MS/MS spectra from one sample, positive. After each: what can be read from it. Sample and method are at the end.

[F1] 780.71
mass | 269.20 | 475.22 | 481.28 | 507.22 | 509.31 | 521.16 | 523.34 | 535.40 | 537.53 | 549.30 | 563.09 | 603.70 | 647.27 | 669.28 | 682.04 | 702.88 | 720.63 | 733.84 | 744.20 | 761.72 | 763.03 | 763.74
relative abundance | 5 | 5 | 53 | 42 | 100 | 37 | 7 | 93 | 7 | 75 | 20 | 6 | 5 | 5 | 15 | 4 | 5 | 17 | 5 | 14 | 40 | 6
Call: Tentative composition C48H94NO6+. A better scan would help confirm this. It comes off at 59.1 min.

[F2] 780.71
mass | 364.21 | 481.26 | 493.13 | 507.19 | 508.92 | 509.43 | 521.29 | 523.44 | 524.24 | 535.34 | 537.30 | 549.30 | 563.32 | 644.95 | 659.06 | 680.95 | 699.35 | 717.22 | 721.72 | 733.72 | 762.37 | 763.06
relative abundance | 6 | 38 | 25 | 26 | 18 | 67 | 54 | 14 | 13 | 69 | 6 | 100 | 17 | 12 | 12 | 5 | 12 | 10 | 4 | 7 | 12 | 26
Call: Tentative composition C48H94NO6+. A better scan would help confirm this. It comes off at 59.1 min.

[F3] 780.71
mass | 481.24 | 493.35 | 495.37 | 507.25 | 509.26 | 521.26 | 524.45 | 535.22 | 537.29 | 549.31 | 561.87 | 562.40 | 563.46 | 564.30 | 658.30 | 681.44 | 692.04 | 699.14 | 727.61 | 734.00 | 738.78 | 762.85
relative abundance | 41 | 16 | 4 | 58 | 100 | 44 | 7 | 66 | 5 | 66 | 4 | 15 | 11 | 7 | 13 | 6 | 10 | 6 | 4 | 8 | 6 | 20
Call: Tentative composition C48H94NO6+. A better scan would help confirm this. It comes off at 59.2 min.

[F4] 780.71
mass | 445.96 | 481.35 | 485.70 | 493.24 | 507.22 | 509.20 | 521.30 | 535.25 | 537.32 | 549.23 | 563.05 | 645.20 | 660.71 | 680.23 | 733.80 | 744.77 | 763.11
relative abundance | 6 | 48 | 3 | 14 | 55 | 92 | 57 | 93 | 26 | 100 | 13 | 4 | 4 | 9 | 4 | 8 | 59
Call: Tentative composition C48H94NO6+. A better scan would help confirm this. It comes off at 59.2 min.

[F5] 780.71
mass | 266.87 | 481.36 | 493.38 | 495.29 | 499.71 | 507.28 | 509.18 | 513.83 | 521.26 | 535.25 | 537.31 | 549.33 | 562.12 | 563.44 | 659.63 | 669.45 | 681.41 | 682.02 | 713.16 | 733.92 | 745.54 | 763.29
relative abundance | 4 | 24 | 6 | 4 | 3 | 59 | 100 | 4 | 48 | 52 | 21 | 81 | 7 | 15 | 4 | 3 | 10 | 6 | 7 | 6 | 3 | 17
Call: Tentative composition C48H94NO6+. A better scan would help confirm this. It comes off at 59.2 min.

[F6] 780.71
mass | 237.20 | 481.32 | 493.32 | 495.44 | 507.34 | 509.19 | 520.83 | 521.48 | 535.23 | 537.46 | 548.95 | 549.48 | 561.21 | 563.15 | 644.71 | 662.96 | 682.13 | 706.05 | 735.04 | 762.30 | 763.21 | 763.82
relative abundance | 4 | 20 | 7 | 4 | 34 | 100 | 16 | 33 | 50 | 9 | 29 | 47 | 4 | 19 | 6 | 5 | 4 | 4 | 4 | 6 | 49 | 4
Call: Tentative composition C48H94NO6+. It comes off at 59.3 min.

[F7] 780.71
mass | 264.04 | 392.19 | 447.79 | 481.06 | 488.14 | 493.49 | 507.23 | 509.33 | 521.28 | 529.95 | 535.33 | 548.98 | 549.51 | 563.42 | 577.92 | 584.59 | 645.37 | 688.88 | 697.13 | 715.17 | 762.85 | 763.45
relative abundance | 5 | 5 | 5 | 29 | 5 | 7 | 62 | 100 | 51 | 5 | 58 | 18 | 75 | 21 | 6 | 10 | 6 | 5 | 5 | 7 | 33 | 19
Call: Tentative composition C48H94NO6+. A better scan would help confirm this. It comes off at 59.3 min.

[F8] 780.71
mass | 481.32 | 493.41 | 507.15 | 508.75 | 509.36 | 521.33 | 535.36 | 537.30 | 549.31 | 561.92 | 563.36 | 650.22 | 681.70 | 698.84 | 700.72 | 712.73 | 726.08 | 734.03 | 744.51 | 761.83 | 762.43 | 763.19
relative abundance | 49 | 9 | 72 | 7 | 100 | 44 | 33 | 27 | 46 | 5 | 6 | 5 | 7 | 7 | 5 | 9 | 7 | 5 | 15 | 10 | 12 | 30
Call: Tentative composition C48H94NO6+. A better scan would help confirm this. It comes off at 59.4 min.

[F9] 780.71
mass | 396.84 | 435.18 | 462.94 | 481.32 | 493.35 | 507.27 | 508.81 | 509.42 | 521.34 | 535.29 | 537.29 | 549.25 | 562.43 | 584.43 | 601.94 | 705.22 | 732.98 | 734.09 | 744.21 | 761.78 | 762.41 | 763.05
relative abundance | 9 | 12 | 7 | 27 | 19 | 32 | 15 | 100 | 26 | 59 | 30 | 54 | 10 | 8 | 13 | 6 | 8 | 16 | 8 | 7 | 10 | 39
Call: Tentative composition C48H94NO6+. A better scan would help confirm this. It comes off at 59.4 min.

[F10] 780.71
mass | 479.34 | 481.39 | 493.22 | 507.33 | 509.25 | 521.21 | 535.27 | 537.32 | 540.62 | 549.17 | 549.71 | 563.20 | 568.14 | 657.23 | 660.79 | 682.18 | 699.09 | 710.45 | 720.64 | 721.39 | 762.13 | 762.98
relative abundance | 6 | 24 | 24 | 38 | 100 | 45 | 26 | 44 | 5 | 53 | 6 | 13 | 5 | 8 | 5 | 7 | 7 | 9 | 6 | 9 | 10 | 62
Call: Tentative composition C48H94NO6+. A better scan would help confirm this. It comes off at 59.5 min.

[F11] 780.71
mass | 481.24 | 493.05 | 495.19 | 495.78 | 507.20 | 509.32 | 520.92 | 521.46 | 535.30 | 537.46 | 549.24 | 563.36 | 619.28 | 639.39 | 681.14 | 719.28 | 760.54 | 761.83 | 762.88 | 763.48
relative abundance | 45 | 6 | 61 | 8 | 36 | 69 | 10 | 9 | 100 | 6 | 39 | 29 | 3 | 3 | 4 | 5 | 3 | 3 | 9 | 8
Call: Tentative composition C48H94NO6+. It comes off at 60.1 min.

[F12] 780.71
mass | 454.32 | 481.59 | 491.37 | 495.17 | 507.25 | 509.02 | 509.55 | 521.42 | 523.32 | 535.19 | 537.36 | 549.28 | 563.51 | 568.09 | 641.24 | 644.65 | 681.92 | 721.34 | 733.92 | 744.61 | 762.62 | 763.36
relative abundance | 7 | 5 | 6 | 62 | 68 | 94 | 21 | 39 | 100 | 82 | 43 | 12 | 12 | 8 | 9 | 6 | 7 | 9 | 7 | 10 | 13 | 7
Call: Tentative composition C48H94NO6+. It comes off at 61.6 min.

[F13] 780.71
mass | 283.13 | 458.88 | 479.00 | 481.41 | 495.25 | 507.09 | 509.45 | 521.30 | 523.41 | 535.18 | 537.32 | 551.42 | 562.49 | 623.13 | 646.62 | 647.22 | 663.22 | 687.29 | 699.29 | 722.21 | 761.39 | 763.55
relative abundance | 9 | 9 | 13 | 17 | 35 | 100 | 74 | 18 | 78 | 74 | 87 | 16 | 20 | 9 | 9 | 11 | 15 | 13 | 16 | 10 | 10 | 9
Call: Tentative composition C48H94NO6+. It comes off at 61.8 min.

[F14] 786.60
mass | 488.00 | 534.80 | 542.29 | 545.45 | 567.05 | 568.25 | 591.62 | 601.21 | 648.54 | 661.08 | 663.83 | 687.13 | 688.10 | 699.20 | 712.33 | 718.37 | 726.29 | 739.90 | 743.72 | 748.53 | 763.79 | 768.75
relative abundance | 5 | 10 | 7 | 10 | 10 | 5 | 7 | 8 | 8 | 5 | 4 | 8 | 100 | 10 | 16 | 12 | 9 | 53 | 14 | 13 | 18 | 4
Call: Tentative composition C44H85NO8P+. It comes off at 62.7 min.

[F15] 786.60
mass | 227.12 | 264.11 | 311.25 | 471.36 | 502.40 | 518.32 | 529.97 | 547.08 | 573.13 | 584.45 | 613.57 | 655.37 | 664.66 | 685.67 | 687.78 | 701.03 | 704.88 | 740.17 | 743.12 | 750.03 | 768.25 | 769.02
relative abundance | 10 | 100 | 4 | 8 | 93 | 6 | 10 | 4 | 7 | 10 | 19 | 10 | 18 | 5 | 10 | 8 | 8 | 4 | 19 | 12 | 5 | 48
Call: Tentative composition C44H85NO8P+. Confidence 0.52. It comes off at 64.0 min.

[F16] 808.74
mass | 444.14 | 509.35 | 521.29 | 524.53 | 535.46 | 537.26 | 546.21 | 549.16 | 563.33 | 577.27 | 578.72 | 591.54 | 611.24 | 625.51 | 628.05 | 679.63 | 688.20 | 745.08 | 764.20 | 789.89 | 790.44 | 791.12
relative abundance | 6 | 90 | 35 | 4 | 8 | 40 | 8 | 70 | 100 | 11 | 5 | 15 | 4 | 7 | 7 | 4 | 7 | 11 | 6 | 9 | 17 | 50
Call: Tentative composition C50H98NO6+. It comes off at 64.8 min.

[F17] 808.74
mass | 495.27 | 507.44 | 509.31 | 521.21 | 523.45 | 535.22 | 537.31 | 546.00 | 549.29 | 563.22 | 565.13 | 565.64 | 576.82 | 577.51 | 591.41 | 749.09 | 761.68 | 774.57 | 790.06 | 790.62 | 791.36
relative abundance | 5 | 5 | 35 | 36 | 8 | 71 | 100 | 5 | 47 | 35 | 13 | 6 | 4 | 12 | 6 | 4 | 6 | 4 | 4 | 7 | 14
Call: Tentative composition C50H98NO6+. It comes off at 66.1 min.

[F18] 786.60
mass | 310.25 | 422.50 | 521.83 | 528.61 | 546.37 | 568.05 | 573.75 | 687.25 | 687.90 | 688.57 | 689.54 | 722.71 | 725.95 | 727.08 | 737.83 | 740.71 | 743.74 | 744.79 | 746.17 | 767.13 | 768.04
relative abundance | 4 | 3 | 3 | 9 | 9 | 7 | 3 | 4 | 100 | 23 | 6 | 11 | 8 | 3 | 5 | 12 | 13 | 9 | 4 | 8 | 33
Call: Tentative composition C44H85NO8P+. It comes off at 66.7 min.

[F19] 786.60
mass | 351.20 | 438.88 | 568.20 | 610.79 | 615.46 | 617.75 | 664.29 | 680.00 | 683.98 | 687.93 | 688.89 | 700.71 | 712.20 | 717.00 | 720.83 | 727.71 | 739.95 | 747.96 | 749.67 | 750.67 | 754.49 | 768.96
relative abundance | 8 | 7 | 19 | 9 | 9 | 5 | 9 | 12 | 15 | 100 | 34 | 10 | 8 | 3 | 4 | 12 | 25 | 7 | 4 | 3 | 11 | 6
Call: Tentative composition C44H85NO8P+. It comes off at 66.8 min.

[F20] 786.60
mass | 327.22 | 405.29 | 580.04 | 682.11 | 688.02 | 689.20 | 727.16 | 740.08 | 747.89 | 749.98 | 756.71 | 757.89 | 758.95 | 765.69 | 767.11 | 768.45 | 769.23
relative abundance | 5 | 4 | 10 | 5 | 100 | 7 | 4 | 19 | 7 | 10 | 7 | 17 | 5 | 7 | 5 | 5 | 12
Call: Tentative composition C44H85NO8P+. It comes off at 66.8 min.

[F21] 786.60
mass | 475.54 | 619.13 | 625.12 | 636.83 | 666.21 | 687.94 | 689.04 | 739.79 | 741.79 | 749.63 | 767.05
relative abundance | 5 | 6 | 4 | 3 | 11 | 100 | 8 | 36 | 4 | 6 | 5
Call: Tentative composition C44H85NO8P+. It comes off at 66.9 min.

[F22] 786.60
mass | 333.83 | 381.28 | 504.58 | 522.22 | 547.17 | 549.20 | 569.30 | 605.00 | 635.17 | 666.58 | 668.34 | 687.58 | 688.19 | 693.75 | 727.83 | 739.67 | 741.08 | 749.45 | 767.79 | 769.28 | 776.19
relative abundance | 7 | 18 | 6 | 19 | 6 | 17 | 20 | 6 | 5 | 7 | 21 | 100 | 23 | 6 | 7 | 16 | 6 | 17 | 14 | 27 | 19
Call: Tentative composition C44H85NO8P+. It comes off at 67.0 min.

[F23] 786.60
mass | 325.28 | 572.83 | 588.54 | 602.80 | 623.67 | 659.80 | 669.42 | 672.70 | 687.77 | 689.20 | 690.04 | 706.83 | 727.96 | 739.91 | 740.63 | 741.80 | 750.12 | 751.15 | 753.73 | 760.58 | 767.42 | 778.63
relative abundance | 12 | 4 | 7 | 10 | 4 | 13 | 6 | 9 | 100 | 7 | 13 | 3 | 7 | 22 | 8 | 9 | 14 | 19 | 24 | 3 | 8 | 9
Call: Tentative composition C44H85NO8P+. It comes off at 67.1 min.

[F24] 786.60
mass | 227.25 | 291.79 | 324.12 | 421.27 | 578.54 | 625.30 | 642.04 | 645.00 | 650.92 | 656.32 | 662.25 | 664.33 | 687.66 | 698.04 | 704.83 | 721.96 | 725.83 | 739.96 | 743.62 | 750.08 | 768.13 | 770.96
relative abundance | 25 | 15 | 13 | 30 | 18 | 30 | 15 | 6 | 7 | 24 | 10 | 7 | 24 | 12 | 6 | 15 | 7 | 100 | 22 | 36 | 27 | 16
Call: Tentative composition C44H85NO8P+. It comes off at 67.1 min.

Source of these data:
Organism: Homo sapiens
Preparation in this study: Lipid extraction from cultured fibroblasts; lipidomics by LC-MS.
Genotype: PEX11 knockdown
Material: fibroblast cells
Treatment: human cytomegalovirus infection
Study: MetaboLights MTBLS652 - GNPS Infection-Induced Peroxisome Biogenesis Is a Metabolic Strategy for Herpesvirus Replication
Accession: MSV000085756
